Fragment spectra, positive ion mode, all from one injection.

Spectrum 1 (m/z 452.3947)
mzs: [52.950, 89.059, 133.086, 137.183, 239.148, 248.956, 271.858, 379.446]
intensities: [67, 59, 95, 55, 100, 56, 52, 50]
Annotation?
Tentative composition C24H54NO6+. Some main peaks are unassigned, so the spectrum may be mixed. The spectrum may be mixed. RT = 15.1 min Collision energy 30.

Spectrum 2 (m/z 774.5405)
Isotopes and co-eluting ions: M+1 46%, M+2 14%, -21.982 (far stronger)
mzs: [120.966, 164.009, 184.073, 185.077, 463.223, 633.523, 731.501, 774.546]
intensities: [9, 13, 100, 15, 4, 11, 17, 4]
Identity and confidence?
Tentative composition C43H78NNaO7P+. Another ion of the same compound would help confirm this. Confidence 0.55. RT = 15.2 min Collision energy 30.
Annotated peaks: 164.009 C2H8NNaO4P+ | 633.523 C39H72NO3P+• | 774.546 C43H78NNaO7P+ (precursor)

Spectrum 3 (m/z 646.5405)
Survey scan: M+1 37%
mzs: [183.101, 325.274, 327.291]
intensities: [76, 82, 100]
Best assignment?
Tentative composition C40H72NO5+. Confidence 0.72. RT = 15.2 min Collision energy 30.
Annotated peaks: 183.101 C10H15O3+ | 327.291 C23H37N+•

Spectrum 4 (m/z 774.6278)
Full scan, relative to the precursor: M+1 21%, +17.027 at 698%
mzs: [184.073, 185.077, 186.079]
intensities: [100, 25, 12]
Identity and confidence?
Probably PC O-36:2, C44H86NO7P, as [M+H]+. The selected precursor is its M+2 isotope peak. Confidence 0.89. RT = 15.3 min Collision energy 30.

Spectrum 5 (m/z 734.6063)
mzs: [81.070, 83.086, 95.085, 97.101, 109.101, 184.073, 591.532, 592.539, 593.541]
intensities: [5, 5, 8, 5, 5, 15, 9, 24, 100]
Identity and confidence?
A weak lead: PE O-36:0, C41H84NO7P, [M+H]+. Confidence 0.69. The spectrum may be mixed. RT = 15.3 min Collision energy 30.
Annotated peaks: 81.070 C6H9+ | 83.086 C6H11+ | 95.085 C7H11+ | 97.101 C7H13+ | 109.101 C8H13+ | 184.073 C5H15NO4P+

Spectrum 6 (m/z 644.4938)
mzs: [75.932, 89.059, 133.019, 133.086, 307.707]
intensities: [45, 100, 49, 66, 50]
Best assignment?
[M+NH4]+ of C32H66O11; a weak lead is CCCCCCCCCCCCOCCOCCOCCOCCOCCOCCOCCOCCOCCOCCO or something close to it. Confidence 0.52. RT = 15.3 min Collision energy 30.
Ranked candidates for C32H66O11 [M+NH4]+: CCCCCCCCCCCCOCCOCCOCCOCCOCCOCCOCCOCCOCCOCCO 52% | something else 48%
Annotated peaks: 89.059 C4H9O2+ | 133.086 C6H13O3+

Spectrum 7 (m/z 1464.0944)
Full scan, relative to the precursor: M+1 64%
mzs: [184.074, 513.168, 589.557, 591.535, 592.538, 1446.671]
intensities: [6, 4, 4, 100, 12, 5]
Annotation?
Tentative composition C80H157N2O16P2+. Another ion of the same compound would help confirm this. Some main peaks are unassigned, so the spectrum may be mixed. RT = 15.3 min Collision energy 30.

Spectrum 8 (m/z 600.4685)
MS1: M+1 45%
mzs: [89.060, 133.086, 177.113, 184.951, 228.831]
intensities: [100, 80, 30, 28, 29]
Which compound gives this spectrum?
[M+NH4]+ of C30H62O10; a weak lead is Polidocanol, CCCCCCCCCCCCOCCOCCOCCOCCOCCOCCOCCOCCOCCO or something close to it. Confidence 0.67. RT = 15.3 min Collision energy 30.
Ranked candidates for C30H62O10 [M+NH4]+: Polidocanol, CCCCCCCCCCCCOCCOCCOCCOCCOCCOCCOCCOCCOCCO 34% | something else 66%
Annotated peaks: 89.060 C4H9O2+ | 133.086 C6H13O3+

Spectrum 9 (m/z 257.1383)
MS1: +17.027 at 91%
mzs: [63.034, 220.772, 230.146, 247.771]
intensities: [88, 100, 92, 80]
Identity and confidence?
Tentative composition C13H21O5+. Another ion of the same compound would help confirm this. RT = 15.4 min Collision energy 30.

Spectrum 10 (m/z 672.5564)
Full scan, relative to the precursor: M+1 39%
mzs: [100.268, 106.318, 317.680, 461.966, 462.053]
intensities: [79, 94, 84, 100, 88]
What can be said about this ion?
Ion formula C42H74NO5+; adduct and structure open. A better scan would help confirm this. Some main peaks are unassigned, so the spectrum may be mixed. RT = 15.4 min Collision energy 30.

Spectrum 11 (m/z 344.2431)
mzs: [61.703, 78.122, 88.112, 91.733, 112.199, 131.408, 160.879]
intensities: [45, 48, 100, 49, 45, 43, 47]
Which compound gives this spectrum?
Tentative composition C18H34NO5+. A better scan would help confirm this. Some main peaks are unassigned, so the spectrum may be mixed. The spectrum may be mixed. RT = 15.5 min Collision energy 30.

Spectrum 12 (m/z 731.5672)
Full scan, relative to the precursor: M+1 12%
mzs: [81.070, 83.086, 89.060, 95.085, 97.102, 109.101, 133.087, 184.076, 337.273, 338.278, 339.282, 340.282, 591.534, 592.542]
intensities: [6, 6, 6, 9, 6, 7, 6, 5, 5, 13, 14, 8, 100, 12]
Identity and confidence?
Small ions: 109.101 C8H13+, 95.085 C7H11+, 89.060 C4H9O2+, 83.086 C6H11+, 81.070 C6H9+. Formula: undetermined. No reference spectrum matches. RT = 15.5 min Collision energy 30.

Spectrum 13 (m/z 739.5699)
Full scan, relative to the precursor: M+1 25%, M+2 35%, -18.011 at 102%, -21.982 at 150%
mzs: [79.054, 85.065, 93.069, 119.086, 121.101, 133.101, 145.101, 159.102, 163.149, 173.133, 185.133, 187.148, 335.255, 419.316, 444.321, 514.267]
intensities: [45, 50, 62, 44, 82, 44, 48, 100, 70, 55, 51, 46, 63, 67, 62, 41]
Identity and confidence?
Tentative composition C46H76NO6+. RT = 15.5 min Collision energy 30.

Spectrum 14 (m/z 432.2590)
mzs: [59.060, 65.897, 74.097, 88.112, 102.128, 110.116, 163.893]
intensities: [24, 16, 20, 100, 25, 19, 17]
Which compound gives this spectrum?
Small ions: 102.128 C6H16N+, 88.112 C5H14N+, 74.097 C4H12N+, 59.060 C2H7N2+. Formula: undetermined. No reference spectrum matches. The spectrum may be mixed. RT = 15.6 min Collision energy 30.

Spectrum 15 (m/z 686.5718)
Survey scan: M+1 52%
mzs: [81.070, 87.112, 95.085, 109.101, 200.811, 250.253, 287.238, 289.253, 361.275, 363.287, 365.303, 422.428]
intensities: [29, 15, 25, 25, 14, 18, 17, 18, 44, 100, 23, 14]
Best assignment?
Ion formula C43H76NO5+; adduct and structure open. RT = 15.6 min Collision energy 30.

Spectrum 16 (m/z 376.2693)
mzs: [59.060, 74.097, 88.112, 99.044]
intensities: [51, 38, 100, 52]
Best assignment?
Tentative composition C19H38NO6+. A better scan would help confirm this. Confidence 0.90. The spectrum may be mixed. RT = 15.6 min Collision energy 30.
Annotated peaks: 74.097 C4H12N+ | 88.112 C5H14N+ | 99.044 C5H7O2+

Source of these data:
Species: Caenorhabditis elegans
Acquired on: Thermo Orbitrap ID-X Tribrid
Study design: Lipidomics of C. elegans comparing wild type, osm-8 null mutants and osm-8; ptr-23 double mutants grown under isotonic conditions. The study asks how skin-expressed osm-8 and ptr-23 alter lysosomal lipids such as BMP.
Sample: material: whole worms (day 1 adults); medium: NGM plates with OP50, 51 mM NaCl; genotype: wild type; method: positive mode lipidomics, C18; time: day 1 adult
Data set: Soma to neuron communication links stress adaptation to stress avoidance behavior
